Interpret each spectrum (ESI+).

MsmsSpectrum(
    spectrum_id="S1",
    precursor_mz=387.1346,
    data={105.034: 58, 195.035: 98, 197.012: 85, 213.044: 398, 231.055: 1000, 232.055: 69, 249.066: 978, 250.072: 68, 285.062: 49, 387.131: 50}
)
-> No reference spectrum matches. Formula candidates: C20H20FN2O5+ 0.12; C15H23N4O6S+ 0.10. Observed at 3.0 min.

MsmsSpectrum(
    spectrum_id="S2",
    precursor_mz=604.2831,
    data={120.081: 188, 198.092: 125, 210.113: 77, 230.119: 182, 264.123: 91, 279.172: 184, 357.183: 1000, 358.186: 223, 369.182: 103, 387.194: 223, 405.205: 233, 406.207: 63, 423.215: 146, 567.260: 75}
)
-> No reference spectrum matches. Formula candidates: C35H43NO6P+ 0.16. Observed at 3.1 min.

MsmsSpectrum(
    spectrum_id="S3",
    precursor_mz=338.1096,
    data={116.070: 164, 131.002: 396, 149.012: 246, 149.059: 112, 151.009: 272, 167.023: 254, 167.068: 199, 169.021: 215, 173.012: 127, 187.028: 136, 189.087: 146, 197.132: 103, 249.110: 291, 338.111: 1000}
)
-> Tentative composition C18H18NaO5+. The selected precursor is its M+1 isotope peak. Observed at 3.1 min.

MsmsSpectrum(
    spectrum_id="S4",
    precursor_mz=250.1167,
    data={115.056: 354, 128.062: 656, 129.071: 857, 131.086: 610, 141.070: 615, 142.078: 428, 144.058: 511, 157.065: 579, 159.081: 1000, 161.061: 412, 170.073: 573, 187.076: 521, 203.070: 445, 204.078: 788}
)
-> Tentative composition C14H17O4+. The selected precursor is its M+1 isotope peak. Observed at 3.1 min.

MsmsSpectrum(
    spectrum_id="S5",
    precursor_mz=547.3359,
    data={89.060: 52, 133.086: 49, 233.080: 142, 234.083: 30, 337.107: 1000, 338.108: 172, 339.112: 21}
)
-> The ion is C24H51O13+. Some main peaks are unassigned, so the spectrum may be mixed. Observed at 3.3 min.

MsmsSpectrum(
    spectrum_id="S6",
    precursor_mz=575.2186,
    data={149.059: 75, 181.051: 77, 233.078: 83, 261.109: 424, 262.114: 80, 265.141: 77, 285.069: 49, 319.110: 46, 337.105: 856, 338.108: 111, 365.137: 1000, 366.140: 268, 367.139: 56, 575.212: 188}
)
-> Tentative composition C31H36NaO9+. This scan alone may not settle the call. Observed at 3.3 min.
Peaks: 319.110 C22H16NaO+; 181.051 C9H9O4+; 149.059 C9H9O2+

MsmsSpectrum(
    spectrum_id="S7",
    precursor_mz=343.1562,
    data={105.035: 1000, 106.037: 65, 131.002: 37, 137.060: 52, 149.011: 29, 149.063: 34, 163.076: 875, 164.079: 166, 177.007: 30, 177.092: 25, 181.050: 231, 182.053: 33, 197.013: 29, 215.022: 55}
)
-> Tentatively Di(propylene glycol) dibenzoate, CC(COCC(C)OC(=O)c1ccccc1)OC(=O)c1ccccc1 (C20H22O5, [M+H]+). Class: Benzene and substituted derivatives. Observed at 3.4 min.
Candidates for C20H22O5 [M+H]+, with the chance of each: Di(propylene glycol) dibenzoate, CC(COCC(C)OC(=O)c1ccccc1)OC(=O)c1ccccc1 0.59; 2-(2-benzoyloxypropoxy)propyl benzoate, CC(COC(=O)c1ccccc1)OCC(C)OC(=O)c1ccccc1 0.11; 3-(3-benzoyloxypropoxy)propyl benzoate, O=C(OCCCOCCCOC(=O)c1ccccc1)c1ccccc1 0.10; 2-(1-benzoyloxypropan-2-yloxy)propyl benzoate, CC(COC(=O)c1ccccc1)OC(C)COC(=O)c1ccccc1 0.09; none of these 0.11
Peaks: 181.050 C9H9O4+; 163.076 C10H11O2+; 137.060 C8H9O2+; 105.035 C7H5O+

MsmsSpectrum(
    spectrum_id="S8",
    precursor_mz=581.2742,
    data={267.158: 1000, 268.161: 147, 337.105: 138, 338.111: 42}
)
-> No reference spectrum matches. Formula candidates: C31H42NaO9+ 0.14. Observed at 3.4 min.

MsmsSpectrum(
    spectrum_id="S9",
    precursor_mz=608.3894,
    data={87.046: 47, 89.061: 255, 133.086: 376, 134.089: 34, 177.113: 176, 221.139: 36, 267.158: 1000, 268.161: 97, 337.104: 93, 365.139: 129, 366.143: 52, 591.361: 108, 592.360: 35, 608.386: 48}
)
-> Tentatively HO-PEG13-OH, OCCOCCOCCOCCOCCOCCOCCOCCOCCOCCOCCOCCOCCO (C26H54O14, [M+NH4]+). Class: Organooxygen compounds. Observed at 3.4 min.
Candidates for C26H54O14 [M+NH4]+, with the chance of each: HO-PEG13-OH, OCCOCCOCCOCCOCCOCCOCCOCCOCCOCCOCCOCCOCCO 0.61; none of these 0.39
Peaks: 608.386 C26H58NO14+ precursor; 591.361 C26H55O14+ (NH3 lost); 267.158 C15H23O4+; 177.113 C8H17O4+; 133.086 C6H13O3+; 89.061 C4H9O2+

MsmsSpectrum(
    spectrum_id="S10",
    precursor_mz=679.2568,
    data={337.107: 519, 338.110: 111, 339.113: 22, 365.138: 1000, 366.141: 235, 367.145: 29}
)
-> Tentative composition C38H40NaO10+. This ion alone may not settle the call. Observed at 3.4 min.

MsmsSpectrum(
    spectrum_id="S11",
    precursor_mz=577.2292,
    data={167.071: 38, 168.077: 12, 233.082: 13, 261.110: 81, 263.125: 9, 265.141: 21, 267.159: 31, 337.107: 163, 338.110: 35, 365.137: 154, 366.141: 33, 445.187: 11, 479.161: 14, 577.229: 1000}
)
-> [M+Na]+ of C27H38O12; a weak lead is Ssioriside, COc1cc(CC(CO)C(COC2OCC(O)C(O)C2O)Cc2cc(OC)c(O)c(OC)c2)cc(OC)c1O or something close to it. Class: Lignan glycosides. This ion alone may not settle the call. Observed at 3.5 min.
Peaks: 365.137 C20H22NaO5+; 233.082 C13H13O4+; 167.071 C9H11O3+

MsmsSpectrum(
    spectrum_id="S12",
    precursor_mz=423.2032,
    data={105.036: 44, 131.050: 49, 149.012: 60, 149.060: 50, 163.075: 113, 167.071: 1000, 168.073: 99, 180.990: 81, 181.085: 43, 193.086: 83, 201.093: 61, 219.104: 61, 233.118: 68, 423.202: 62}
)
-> Tentatively 5,5'-Dimethoxysecoisolariciresinol, COc1cc(CC(CO)C(CO)Cc2cc(OC)c(O)c(OC)c2)cc(OC)c1O (C22H30O8, [M+H]+). Observed at 3.5 min.
Candidates for C22H30O8 [M+H]+, with the chance of each: 5,5'-Dimethoxysecoisolariciresinol, COc1cc(CC(CO)C(CO)Cc2cc(OC)c(O)c(OC)c2)cc(OC)c1O 0.55; COc1cc(CC(O)C(O)CC(O)CCc2cc(OC)c(O)c(OC)c2)ccc1O 0.04; none of these 0.41
Peaks: 423.202 C22H31O8+ precursor; 233.118 C14H17O3+; 219.104 C13H15O3+; 193.086 C11H13O3+; 181.085 C10H13O3+; 167.071 C9H11O3+; 163.075 C10H11O2+; 149.060 C9H9O2+; 131.050 C9H7O+

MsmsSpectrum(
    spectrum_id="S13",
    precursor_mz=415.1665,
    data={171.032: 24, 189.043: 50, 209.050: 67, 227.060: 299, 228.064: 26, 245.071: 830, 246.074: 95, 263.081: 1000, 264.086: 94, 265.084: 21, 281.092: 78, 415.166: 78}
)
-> Tentative composition C30H23O2+. May be an in-source fragment. Some main peaks are unassigned, so the spectrum may be mixed. Observed at 3.5 min.

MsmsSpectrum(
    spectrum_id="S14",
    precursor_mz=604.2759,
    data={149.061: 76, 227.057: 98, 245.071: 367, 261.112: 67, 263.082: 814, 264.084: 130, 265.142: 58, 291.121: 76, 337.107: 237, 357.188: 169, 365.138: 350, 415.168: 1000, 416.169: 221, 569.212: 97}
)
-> C30H39N5NaO7+; most likely C30H39N5O7 as [M+Na]+. No structure assigned. This ion alone may not settle the call. Observed at 3.6 min.
Peaks: 149.061 C9H9O2+

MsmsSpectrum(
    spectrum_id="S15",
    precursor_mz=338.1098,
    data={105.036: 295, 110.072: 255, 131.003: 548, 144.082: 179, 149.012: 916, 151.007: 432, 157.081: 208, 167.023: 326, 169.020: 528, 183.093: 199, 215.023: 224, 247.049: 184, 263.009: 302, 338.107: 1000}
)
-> Tentative composition C18H18NaO5+. The selected precursor is its M+1 isotope peak. Observed at 3.6 min.

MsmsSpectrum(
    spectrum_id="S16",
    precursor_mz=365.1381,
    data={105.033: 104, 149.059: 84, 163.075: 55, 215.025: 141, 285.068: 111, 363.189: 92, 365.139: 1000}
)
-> Tentative composition C20H22NaO5+. This scan alone may not settle the call. Observed at 3.6 min.

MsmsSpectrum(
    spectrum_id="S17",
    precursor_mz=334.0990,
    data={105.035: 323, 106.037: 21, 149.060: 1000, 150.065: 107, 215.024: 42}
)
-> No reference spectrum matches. Formula: undetermined. Observed at 3.6 min.

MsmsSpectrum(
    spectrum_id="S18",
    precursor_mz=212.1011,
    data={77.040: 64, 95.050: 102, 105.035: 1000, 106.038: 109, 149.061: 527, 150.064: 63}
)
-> Tentatively 2-(2-Hydroxyethoxy)ethyl benzoate, O=C(OCCOCCO)c1ccccc1 (C11H14O4, [M+H]+). Class: Benzene and substituted derivatives. The selected precursor is its M+1 isotope peak. Observed at 3.7 min.

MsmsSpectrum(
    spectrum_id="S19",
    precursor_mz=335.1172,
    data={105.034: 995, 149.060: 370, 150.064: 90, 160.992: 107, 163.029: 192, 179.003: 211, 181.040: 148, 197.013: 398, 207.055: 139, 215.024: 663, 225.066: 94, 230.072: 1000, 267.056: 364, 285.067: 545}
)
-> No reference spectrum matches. Formula candidates: C15H19N4O3S+ 0.36. Losses from the precursor: C5H8 to 267.056. Observed at 3.7 min.

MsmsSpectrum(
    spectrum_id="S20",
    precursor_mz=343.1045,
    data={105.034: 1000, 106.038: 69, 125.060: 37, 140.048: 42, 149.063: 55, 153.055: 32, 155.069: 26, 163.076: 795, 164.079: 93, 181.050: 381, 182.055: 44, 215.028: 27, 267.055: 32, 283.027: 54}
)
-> [M+H-H2O]+ of C15H20O10; a weak lead is COc1cc(C(=O)OCC2OC(O)C(O)C(O)C2O)cc(OC)c1O or something close to it. Observed at 3.7 min.
Candidates for C15H20O10 [M+H-H2O]+, with the chance of each: COc1cc(C(=O)OCC2OC(O)C(O)C(O)C2O)cc(OC)c1O 0.30; Benzoic acid + 1O, 2MeO, O-Hex, COc1cc(C(=O)OC2OC(CO)C(O)C(O)C2O)cc(OC)c1O 0.08; COc1cc(C(=O)OC2C(O)OC(CO)C(O)C2O)cc(OC)c1O 0.05; COc1cc(C(=O)OC2C(O)C(O)OC(CO)C2O)cc(OC)c1O (in silico) 0.04; none of these 0.53
Peaks: 181.050 C9H9O4+; 163.076 C10H11O2+; 105.034 C7H5O+

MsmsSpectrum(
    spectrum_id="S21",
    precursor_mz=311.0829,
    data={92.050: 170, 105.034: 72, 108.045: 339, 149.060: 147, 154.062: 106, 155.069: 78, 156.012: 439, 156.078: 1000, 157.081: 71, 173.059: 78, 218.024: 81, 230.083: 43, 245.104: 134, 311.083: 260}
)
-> [M+H]+ of C12H14N4O4S, probably Sulfadimethoxine, COc1cc(NS(=O)(=O)c2ccc(N)cc2)nc(OC)n1. Class: Benzene and substituted derivatives. Observed at 3.8 min.
Candidates for C12H14N4O4S [M+H]+, with the chance of each: Sulfadimethoxine, COc1cc(NS(=O)(=O)c2ccc(N)cc2)nc(OC)n1 0.79; sulphamoprine, COc1cc(OC)nc(NS(=O)(=O)c2ccc(N)cc2)n1 0.09; Sulfadoxine, COc1ncnc(NS(=O)(=O)c2ccc(N)cc2)c1OC 0.05; none of these 0.07
Peaks: 311.083 C12H15N4O4S+ precursor; 245.104 C12H13N4O2+ (H2O2S lost); 218.024 C6H8N3O4S+ (piece *S(=O)(=O)Nc1cc(OC)nc(OC)n1); 156.078 C6H10N3O2+ (piece *Nc1cc(OC)nc(OC)n1); 156.012 C6H6NO2S+ (piece *S(=O)(=O)c1ccc(N)cc1); 155.069 C8H11O3+; 154.062 C6H8N3O2+ (piece *Nc1cc(OC)nc(OC)n1); 149.060 C9H9O2+; 108.045 C6H6NO+; 105.034 C7H5O+; 92.050 C6H6N+ (piece *c1ccc(N)cc1)

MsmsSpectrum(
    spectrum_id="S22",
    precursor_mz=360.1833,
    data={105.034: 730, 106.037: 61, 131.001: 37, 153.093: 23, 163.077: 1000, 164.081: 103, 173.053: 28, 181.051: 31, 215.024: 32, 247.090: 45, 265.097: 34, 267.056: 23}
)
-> Tentatively Di(propylene glycol) dibenzoate, CC(COCC(C)OC(=O)c1ccccc1)OC(=O)c1ccccc1 (C20H22O5, [M+NH4]+). Class: Benzene and substituted derivatives. Observed at 3.8 min.
Candidates for C20H22O5 [M+NH4]+, with the chance of each: Di(propylene glycol) dibenzoate, CC(COCC(C)OC(=O)c1ccccc1)OC(=O)c1ccccc1 0.62; 2-(2-benzoyloxypropoxy)propyl benzoate, CC(COC(=O)c1ccccc1)OCC(C)OC(=O)c1ccccc1 0.14; 2-(1-benzoyloxypropan-2-yloxy)propyl benzoate, CC(COC(=O)c1ccccc1)OC(C)COC(=O)c1ccccc1 0.06; 3-(3-benzoyloxypropoxy)propyl benzoate, O=C(OCCCOCCCOC(=O)c1ccccc1)c1ccccc1 0.04; none of these 0.14
Peaks: 163.077 C10H11O2+; 105.034 C7H5O+

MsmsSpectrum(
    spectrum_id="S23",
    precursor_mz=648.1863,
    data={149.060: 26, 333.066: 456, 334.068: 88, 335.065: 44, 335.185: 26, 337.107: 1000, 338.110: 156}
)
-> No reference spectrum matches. Formula: undetermined. Observed at 3.9 min.

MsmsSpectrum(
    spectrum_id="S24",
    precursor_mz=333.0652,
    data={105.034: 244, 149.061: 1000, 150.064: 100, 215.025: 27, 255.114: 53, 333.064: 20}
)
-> [M+Na]+ of C12H14N4O4S, probably Sulfadimethoxine, COc1cc(NS(=O)(=O)c2ccc(N)cc2)nc(OC)n1. Class: Benzene and substituted derivatives. This ion alone may not settle the call. Observed at 3.9 min.
Peaks: 333.064 C12H14N4NaO4S+ precursor; 149.061 C9H9O2+; 105.034 C7H5O+

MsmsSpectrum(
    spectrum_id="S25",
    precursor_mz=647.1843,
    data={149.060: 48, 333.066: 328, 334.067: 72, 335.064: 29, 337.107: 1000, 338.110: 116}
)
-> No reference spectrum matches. Formula candidates: C27H35O18+ 0.49. Observed at 3.9 min.

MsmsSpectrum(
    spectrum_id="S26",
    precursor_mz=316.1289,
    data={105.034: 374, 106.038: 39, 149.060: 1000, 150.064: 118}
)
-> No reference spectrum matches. Formula candidates: C16H18N3O4+ 0.74. If right, neutral C16H17N3O4, [M+H]+. If C16H18N3O4+: peaks explained: 149.060 C9H9O2+, 105.034 C7H5O+. Observed at 3.9 min.

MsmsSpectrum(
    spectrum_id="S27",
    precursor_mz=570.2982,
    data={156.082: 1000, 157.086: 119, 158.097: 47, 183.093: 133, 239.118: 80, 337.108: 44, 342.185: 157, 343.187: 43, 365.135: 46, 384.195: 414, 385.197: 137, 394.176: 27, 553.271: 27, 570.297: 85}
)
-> Tentative composition C29H40N5O7+. Class: Carboxylic acids and derivatives. Observed at 4.1 min.
Peaks: 570.297 C29H40N5O7+ precursor; 342.185 C24H24NO+; 337.108 C20H17O5+; 239.118 C15H15N2O+; 183.093 C12H11N2+; 158.097 C11H12N+; 156.082 C11H10N+

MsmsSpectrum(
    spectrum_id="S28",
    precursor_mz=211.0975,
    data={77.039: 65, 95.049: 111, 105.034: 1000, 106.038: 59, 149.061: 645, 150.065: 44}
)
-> [M+H]+ of C11H14O4, probably 2-(2-Hydroxyethoxy)ethyl benzoate, O=C(OCCOCCO)c1ccccc1. Class: Benzene and substituted derivatives. Observed at 4.1 min.
Candidates for C11H14O4 [M+H]+, with the chance of each: 2-(2-Hydroxyethoxy)ethyl benzoate, O=C(OCCOCCO)c1ccccc1 0.75; none of these 0.25
Peaks: 149.061 C9H9O2+ (piece *CCOC(=O)c1ccccc1); 105.034 C7H5O+ benzoyl; 95.049 C6H7O+; 77.039 C6H5+ phenyl

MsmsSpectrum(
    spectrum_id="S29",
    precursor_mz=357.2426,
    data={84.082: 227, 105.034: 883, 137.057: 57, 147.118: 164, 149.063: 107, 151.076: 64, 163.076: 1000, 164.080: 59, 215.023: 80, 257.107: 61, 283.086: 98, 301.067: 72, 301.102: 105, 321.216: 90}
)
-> C18H33N2O5+; most likely C18H32N2O5 as [M+H]+. No structure assigned. This scan alone may not settle the call. Observed at 4.1 min.
Peaks: 321.216 C18H29N2O3+ (2 H2O lost); 163.076 C10H11O2+; 151.076 C9H11O2+; 147.118 C11H15+; 137.057 C3H9N2O4+; 105.034 C7H5O+; 84.082 C5H10N+

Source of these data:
Organism or sample type: Homo sapiens
MS platform: maXis
Preparation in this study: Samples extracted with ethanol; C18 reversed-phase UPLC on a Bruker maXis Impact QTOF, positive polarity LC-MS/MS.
Material: feces
Clinical group: healthy late preterm infant
Method: C18 RP-UPLC maXis Impact positive mode
